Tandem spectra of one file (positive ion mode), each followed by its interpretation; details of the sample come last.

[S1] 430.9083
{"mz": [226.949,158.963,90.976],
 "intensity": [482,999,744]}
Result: Likely inorganic or metal-containing ion. Retention time: 10.7 min.

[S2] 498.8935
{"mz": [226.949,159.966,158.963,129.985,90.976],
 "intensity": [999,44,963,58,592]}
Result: Likely inorganic or metal-containing ion. Retention time: 10.7 min.

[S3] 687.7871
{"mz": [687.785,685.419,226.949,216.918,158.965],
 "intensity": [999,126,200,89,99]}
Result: Likely inorganic or metal-containing ion. Retention time: 10.4 min.

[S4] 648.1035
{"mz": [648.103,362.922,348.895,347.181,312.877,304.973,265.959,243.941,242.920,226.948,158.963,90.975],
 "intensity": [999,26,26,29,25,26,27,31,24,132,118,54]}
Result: Likely inorganic or metal-containing ion. Retention time: 11.0 min.

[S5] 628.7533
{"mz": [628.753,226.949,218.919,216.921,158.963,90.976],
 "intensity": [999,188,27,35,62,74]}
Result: Likely inorganic or metal-containing ion. Retention time: 10.7 min.

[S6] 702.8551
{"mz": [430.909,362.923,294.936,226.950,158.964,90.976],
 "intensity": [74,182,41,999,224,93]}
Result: Probably not a sample metabolite as such: salt cluster ion, C7H14O21P2Na9+. Retention time: 10.9 min.

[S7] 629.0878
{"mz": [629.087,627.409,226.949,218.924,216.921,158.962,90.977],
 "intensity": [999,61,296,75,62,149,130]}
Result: Likely inorganic or metal-containing ion. Retention time: 10.7 min.

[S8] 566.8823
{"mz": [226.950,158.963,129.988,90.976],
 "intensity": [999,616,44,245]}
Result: Likely inorganic or metal-containing ion. Retention time: 10.9 min.

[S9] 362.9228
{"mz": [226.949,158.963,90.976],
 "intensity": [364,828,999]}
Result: Likely inorganic or metal-containing ion. Retention time: 10.7 min.

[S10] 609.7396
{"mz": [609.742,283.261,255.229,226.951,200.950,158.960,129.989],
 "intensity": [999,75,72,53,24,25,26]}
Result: Likely inorganic or metal-containing ion. This scan alone may not settle the call. Retention time: 10.5 min.

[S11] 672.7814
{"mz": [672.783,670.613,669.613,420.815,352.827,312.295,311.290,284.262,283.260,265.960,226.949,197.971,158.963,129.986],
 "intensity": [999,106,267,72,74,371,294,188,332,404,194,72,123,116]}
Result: Likely inorganic or metal-containing ion. This scan alone may not settle the call. Retention time: 10.5 min.

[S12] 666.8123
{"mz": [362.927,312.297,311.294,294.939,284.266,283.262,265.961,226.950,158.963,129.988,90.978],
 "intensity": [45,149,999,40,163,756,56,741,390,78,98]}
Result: Likely inorganic or metal-containing ion. Retention time: 11.2 min.

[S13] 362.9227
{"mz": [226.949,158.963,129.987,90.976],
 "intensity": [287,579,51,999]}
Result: Likely inorganic or metal-containing ion. Retention time: 10.6 min.

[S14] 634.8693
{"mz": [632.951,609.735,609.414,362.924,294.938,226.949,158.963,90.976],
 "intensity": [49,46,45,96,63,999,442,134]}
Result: Likely inorganic or metal-containing ion. Retention time: 10.5 min.

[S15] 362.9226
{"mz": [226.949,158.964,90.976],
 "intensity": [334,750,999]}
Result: Likely inorganic or metal-containing ion. Retention time: 10.8 min.

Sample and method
Source: Mus musculus
Acquired on: impact
Preparation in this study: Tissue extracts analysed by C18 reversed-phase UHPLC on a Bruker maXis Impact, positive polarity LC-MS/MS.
Study design: Untargeted metabolomics of mouse reproductive tract tissue after vaginal colonization with GBS, Candida or Trichomonas. Tissues sampled are vagina, cervix and uterus at different days post colonization.
Treatment: Trichomonas colonization
Method: C18 RP-UHPLC positive maXis Impact
Material: cervix
Repository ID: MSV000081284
